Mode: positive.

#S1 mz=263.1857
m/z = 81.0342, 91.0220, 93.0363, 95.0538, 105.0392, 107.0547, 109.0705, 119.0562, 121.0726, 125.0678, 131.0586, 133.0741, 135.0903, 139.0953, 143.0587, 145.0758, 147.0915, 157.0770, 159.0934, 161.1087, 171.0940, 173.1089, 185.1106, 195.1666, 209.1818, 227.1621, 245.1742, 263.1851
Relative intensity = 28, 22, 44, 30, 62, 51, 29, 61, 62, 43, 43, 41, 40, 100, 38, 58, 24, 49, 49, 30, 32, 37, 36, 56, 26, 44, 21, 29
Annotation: Losses from the precursor: H2O to 245.1742. Fragments with one fitting formula: 145.0758 C9H9N2+. No formula scored well. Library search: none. RT = 3.9 min

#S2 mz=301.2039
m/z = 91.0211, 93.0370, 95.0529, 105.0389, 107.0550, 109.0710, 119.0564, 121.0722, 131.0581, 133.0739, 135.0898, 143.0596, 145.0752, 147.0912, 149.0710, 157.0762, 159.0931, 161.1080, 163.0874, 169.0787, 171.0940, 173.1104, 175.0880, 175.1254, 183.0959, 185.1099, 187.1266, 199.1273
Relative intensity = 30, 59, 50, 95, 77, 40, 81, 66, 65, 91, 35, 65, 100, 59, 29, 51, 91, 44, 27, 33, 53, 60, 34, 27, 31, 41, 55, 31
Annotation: Fragments with one fitting formula: 157.0762 C10H9N2+. No formula scored well. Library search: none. RT = 4.0 min

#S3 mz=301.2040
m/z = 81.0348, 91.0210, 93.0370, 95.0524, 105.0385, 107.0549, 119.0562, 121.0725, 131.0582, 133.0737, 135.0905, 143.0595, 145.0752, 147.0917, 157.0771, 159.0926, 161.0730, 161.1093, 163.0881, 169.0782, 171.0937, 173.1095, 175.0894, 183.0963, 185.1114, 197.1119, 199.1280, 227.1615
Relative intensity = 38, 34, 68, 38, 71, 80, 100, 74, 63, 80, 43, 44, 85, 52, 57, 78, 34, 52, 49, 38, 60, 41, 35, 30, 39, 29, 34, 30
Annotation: No formula scored well. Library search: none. RT = 4.1 min

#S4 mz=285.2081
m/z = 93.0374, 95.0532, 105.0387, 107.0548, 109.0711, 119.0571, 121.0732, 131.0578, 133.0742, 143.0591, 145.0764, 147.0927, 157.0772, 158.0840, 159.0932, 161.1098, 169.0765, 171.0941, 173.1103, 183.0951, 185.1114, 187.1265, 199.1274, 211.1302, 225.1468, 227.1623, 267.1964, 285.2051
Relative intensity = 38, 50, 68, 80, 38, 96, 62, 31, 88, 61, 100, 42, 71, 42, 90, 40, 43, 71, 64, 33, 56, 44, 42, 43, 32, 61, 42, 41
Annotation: Losses from the precursor: H2O to 267.1964. Fragments with one fitting formula: 169.0765 C11H9N2+, 145.0764 C9H9N2+. No formula scored well. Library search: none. RT = 4.0 min

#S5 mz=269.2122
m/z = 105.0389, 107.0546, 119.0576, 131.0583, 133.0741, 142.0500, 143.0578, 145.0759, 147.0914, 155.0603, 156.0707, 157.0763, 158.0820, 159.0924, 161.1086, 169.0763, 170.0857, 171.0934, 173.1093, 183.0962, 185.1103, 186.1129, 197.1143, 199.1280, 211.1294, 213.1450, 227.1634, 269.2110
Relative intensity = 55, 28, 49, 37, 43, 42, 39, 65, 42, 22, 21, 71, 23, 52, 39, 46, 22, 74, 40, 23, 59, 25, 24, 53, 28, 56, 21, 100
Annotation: No formula scored well. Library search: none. RT = 4.1 min

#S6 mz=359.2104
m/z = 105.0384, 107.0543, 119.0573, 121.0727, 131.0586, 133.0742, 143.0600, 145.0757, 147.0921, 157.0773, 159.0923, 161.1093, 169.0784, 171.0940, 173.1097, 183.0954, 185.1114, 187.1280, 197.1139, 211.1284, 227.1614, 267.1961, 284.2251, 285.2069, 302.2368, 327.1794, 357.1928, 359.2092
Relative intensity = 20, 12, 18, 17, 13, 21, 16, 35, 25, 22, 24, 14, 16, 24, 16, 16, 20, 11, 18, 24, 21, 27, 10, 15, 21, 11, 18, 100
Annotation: Fragments with one fitting formula: 145.0757 C9H9N2+, 143.0600 C9H7N2+. No formula scored well. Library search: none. RT = 4.0 min

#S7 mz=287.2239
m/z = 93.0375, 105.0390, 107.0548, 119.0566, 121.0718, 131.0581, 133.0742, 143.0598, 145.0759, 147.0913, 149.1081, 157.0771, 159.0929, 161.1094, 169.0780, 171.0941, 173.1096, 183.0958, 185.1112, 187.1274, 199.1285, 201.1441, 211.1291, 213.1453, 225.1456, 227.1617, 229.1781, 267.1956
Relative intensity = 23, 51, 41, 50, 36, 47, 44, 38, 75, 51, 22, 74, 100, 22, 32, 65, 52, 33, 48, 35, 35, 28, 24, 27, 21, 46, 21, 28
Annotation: Fragments with one fitting formula: 145.0759 C9H9N2+. No formula scored well. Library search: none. RT = 4.0 min

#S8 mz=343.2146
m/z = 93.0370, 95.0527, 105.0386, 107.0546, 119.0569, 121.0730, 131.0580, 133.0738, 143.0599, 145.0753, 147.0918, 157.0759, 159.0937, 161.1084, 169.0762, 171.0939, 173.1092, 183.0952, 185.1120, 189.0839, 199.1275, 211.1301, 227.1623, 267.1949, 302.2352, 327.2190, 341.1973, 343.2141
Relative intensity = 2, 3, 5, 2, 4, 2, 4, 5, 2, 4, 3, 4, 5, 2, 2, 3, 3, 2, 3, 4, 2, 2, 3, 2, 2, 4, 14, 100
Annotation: Fragments with one fitting formula: 157.0759 C10H9N2+, 143.0599 C9H7N2+. No formula scored well. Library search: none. RT = 4.0 min

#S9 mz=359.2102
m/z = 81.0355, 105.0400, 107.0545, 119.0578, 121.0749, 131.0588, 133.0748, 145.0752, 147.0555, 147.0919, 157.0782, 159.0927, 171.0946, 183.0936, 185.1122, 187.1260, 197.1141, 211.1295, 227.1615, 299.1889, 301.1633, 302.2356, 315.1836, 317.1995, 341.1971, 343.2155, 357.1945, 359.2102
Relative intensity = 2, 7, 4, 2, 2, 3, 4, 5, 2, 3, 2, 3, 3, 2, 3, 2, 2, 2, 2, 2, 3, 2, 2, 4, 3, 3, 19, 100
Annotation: Losses from the precursor: C2H2O to 317.1995, C2H4O2 to 299.1889. No formula scored well. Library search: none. RT = 4.0 min

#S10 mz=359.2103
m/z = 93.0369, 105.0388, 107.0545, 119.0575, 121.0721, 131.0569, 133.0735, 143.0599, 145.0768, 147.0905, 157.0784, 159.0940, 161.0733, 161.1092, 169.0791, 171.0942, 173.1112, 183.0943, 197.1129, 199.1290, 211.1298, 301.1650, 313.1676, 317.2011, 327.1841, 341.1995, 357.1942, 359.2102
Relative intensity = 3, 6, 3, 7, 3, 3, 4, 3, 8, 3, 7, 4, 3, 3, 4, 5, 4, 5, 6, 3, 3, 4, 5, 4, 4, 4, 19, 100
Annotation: Losses from the precursor: H2O to 341.1995, CH4O to 327.1841, C2H6O to 313.1676. Fragments with one fitting formula: 143.0599 C9H7N2+. No formula scored well. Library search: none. RT = 3.9 min

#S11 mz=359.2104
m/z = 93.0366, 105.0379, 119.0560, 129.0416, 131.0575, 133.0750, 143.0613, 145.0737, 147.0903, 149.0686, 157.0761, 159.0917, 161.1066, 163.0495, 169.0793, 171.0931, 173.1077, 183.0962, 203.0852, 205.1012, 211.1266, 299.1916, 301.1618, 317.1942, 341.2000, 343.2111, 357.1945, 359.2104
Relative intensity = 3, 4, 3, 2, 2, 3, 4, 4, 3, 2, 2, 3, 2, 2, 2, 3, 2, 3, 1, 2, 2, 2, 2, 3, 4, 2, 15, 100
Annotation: Losses from the precursor: H2O to 341.2000. Fragments with one fitting formula: 157.0761 C10H9N2+. No formula scored well. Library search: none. RT = 3.9 min

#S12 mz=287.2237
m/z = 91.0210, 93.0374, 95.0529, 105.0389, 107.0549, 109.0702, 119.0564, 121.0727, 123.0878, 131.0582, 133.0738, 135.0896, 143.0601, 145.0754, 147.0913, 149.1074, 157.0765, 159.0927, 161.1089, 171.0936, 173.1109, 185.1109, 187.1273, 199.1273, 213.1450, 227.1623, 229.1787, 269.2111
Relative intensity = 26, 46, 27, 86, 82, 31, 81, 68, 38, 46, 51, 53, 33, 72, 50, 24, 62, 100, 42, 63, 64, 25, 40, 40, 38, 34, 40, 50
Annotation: Fragments with one fitting formula: 157.0765 C10H9N2+, 149.1074 C9H13N2+, 143.0601 C9H7N2+. No formula scored well. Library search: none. RT = 4.1 min

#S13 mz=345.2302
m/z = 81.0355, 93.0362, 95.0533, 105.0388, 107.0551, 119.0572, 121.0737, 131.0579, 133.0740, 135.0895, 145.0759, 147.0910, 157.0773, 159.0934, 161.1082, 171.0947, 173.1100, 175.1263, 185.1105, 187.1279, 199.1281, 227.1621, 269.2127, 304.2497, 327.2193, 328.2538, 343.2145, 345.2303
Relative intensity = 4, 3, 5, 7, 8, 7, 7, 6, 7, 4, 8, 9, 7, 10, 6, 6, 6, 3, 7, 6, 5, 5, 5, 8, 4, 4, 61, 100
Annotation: Fragments with one fitting formula: 145.0759 C9H9N2+. No formula scored well. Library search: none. RT = 4.0 min

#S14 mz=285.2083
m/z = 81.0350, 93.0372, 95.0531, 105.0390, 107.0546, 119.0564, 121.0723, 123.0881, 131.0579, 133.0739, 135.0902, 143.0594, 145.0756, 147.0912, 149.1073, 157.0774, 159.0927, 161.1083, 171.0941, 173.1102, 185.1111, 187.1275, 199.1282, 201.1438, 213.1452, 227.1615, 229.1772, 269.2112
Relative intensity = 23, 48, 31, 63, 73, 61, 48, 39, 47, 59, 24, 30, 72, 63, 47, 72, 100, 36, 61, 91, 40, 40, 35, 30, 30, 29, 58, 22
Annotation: Fragments with one fitting formula: 149.1073 C9H13N2+, 145.0756 C9H9N2+. No formula scored well. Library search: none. RT = 4.0 min

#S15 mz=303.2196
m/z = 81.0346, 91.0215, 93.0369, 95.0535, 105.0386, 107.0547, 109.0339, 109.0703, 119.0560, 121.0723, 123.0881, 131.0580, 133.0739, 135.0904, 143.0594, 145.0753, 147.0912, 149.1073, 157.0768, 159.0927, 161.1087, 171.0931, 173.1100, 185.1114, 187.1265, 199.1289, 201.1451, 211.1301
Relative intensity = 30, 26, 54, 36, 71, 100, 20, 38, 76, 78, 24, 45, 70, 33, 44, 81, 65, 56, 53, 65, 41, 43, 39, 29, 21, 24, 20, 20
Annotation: Fragments with one fitting formula: 149.1073 C9H13N2+. No formula scored well. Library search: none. RT = 3.9 min

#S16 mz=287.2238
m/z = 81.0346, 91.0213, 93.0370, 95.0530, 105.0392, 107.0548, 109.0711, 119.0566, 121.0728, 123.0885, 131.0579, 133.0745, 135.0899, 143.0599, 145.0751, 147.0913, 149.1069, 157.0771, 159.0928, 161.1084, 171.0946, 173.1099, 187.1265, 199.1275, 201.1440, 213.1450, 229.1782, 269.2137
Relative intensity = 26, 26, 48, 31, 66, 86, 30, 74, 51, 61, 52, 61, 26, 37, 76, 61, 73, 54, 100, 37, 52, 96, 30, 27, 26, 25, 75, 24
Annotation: Losses from the precursor: H2O to 269.2137. Fragments with one fitting formula: 149.1069 C9H13N2+, 143.0599 C9H7N2+. No formula scored well. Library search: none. RT = 4.1 min

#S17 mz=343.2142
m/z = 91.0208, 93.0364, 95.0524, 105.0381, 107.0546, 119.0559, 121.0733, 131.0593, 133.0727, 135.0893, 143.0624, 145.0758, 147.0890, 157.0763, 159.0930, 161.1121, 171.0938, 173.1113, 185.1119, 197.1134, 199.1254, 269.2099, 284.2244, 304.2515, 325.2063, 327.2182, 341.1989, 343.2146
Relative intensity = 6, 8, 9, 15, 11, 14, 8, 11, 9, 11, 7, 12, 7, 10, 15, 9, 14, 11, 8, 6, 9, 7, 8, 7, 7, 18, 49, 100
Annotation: Fragments with one fitting formula: 157.0763 C10H9N2+, 145.0758 C9H9N2+. No formula scored well. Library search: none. RT = 4.0 min

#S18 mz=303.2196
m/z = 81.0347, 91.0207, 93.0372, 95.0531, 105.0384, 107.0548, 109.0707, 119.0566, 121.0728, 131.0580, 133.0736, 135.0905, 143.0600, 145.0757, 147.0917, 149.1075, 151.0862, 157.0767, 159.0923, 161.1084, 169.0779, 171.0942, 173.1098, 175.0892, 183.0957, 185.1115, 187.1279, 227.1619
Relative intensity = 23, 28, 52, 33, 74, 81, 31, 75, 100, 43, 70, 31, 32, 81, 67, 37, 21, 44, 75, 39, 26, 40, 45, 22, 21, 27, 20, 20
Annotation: Fragments with one fitting formula: 149.1075 C9H13N2+, 145.0757 C9H9N2+, 143.0600 C9H7N2+. No formula scored well. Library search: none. RT = 3.9 min

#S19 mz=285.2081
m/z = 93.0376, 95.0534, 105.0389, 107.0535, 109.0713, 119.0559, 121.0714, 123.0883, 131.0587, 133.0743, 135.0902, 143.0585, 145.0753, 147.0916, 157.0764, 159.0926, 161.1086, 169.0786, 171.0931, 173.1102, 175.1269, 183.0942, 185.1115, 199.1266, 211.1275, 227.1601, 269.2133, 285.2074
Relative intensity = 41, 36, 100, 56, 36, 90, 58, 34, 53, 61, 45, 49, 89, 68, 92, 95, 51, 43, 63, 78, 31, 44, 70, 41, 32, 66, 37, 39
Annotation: Fragments with one fitting formula: 157.0764 C10H9N2+. No formula scored well. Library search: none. RT = 4.0 min

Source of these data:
Organism: Sarcophyton glaucum
MS platform: maXis
Extract: dichloromethane-methanol (1:1)
Material: soft coral, dried
Setting: marine, 5-30 m depth
Method: C18 reverse phase, ESI positive, maXis
Data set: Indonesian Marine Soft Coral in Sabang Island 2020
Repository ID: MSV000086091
